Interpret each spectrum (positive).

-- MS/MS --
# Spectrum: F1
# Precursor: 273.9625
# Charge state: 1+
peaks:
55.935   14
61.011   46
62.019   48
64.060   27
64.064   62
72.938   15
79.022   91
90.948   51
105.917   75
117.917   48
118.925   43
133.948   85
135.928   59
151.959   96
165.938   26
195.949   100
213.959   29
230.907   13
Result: Reads as inorganic or metal-containing ion. Retention time: 1.8 min.

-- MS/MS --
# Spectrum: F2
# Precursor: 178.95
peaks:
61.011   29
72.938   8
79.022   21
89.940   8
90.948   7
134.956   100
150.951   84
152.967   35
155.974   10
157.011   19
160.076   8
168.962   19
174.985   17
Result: Reads as inorganic or metal-containing ion. Retention time: 1.8 min.

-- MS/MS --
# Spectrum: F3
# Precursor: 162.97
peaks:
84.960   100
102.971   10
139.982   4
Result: Reads as inorganic or metal-containing ion. Retention time: 1.8 min.

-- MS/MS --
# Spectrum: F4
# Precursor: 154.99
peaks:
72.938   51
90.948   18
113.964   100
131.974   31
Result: Reads as inorganic or metal-containing ion. Retention time: 1.8 min.

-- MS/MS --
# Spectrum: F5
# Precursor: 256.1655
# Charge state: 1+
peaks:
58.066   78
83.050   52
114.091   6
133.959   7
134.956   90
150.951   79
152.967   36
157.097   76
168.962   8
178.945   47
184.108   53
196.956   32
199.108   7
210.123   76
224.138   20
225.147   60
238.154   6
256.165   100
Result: Low-mass fragments fit 83.050 C5H7O+, 58.066 C3H8N+. Retention time: 1.8 min.

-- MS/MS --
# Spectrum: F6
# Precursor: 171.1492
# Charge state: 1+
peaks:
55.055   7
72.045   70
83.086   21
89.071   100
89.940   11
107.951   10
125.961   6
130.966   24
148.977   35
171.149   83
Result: Low-mass fragments fit 89.071 C3H9N2O+, 83.086 C6H11+, 72.045 C3H6NO+, 55.055 C4H7+. Retention time: 1.8 min.

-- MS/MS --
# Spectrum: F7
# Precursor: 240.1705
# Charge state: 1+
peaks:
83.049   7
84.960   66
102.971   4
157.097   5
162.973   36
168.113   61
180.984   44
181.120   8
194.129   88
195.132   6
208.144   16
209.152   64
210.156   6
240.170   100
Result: Low-mass fragments fit 168.113 C8H14N3O+, 83.049 C5H7O+. Retention time: 1.8 min.

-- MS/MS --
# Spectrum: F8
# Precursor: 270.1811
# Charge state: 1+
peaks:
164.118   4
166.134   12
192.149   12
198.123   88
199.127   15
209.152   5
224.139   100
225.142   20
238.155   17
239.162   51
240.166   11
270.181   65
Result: Low-mass fragments fit 166.134 C9H16N3+. Retention time: 1.8 min.

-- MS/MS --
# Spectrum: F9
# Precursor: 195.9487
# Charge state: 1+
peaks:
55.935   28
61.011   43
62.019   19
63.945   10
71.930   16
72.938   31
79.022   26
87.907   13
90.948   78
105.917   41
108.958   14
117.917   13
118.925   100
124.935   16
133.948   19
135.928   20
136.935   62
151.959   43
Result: Reads as inorganic or metal-containing ion. Retention time: 1.8 min.

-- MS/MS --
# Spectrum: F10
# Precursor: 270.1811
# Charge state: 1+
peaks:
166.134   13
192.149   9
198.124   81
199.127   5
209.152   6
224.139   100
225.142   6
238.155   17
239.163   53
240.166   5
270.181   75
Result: Low-mass fragments fit 166.134 C9H16N3+. Retention time: 1.8 min.

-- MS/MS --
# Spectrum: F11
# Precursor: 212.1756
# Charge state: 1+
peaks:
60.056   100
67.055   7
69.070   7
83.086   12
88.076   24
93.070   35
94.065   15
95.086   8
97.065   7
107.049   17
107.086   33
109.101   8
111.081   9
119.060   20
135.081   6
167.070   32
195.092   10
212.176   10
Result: Low-mass fragments fit 111.081 C7H11O+, 109.101 C8H13+, 107.086 C8H11+, 97.065 C6H9O+, 95.086 C7H11+, 94.065 C6H8N+, 93.070 C7H9+, 88.076 C4H10NO+, 83.086 C6H11+, 69.070 C5H9+, 67.055 C5H7+. Retention time: 1.8 min.

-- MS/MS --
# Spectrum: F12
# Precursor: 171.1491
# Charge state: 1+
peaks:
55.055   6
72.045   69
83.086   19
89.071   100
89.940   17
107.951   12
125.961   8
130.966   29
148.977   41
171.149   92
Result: Low-mass fragments fit 89.071 C3H9N2O+, 83.086 C6H11+, 72.045 C3H6NO+, 55.055 C4H7+. Retention time: 1.8 min.

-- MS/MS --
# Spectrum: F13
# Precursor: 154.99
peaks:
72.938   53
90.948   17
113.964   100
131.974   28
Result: Reads as inorganic or metal-containing ion. Retention time: 1.9 min.

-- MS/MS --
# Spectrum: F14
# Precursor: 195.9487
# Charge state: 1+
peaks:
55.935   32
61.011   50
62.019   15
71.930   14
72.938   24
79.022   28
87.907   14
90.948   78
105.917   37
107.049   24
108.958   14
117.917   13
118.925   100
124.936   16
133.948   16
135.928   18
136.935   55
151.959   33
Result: Reads as inorganic or metal-containing ion. Retention time: 1.9 min.

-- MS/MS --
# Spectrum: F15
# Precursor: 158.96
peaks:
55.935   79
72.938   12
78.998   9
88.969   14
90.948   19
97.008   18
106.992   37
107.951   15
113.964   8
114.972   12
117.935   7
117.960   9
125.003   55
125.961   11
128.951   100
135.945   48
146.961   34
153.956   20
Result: Reads as inorganic or metal-containing ion. Retention time: 1.9 min.

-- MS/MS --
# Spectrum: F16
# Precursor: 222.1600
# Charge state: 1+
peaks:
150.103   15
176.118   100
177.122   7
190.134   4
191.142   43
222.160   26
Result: Low-mass fragments fit 150.103 C8H12N3+. Retention time: 1.9 min.

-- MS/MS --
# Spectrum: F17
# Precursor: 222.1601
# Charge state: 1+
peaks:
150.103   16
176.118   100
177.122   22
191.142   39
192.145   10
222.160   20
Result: Low-mass fragments fit 150.103 C8H12N3+. Retention time: 1.9 min.

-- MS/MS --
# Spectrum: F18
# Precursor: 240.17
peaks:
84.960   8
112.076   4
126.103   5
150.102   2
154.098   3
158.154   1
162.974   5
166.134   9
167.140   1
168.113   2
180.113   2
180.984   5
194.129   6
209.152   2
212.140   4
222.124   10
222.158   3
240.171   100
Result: Low-mass fragments fit 168.113 C8H14N3O+, 166.134 C9H16N3+, 158.154 C9H20NO+, 154.098 C7H12N3O+, 150.102 C8H12N3+, 126.103 C6H12N3+, 112.076 C6H10NO+. Retention time: 1.9 min.

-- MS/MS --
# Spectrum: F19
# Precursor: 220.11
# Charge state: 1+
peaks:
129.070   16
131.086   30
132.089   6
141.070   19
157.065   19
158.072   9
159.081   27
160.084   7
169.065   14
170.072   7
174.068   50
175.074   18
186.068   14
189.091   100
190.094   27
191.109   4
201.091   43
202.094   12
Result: Low-mass fragments fit 141.070 C11H9+, 131.086 C10H11+, 129.070 C10H9+. Retention time: 1.9 min.

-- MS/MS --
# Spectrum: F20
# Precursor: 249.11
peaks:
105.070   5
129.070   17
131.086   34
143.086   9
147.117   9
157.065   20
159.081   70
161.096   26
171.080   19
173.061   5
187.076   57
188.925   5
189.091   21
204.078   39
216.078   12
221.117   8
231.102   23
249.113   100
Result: Low-mass fragments fit 147.117 C11H15+, 105.070 C8H9+. Retention time: 1.9 min.

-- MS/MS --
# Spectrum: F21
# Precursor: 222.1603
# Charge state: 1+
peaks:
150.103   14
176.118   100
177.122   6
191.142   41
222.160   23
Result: Low-mass fragments fit 150.103 C8H12N3+. Retention time: 1.9 min.

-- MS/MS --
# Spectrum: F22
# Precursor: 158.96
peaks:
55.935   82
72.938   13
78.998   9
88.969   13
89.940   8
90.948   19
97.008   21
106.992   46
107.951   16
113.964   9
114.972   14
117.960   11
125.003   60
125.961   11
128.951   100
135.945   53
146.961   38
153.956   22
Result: Reads as inorganic or metal-containing ion. Retention time: 1.9 min.

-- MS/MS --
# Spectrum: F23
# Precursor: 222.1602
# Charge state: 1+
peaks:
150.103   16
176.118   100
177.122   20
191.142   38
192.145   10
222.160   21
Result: Low-mass fragments fit 150.103 C8H12N3+. Retention time: 1.9 min.

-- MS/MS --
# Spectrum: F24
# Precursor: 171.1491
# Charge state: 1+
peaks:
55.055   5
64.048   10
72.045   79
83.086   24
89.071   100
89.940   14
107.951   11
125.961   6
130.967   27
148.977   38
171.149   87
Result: Low-mass fragments fit 89.071 C3H9N2O+, 83.086 C6H11+, 72.045 C3H6NO+, 55.055 C4H7+. Retention time: 2.0 min.

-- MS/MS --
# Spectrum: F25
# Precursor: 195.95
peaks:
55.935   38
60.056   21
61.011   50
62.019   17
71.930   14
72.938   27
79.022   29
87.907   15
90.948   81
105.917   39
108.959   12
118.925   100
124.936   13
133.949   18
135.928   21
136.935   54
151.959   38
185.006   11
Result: Reads as inorganic or metal-containing ion. Retention time: 2.0 min.

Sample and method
Organism: Euphorbiaceae
Mass spectrometer: Q-Exactive Plus
Preparation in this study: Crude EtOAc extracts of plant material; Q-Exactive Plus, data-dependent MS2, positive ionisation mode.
Material: plant crude extract
Extract: ethyl acetate
Method: Q-Exactive Plus, ddMS2, positive mode
Setting: New Caledonia
Title: New Caledonian Euphorbiaceae part1
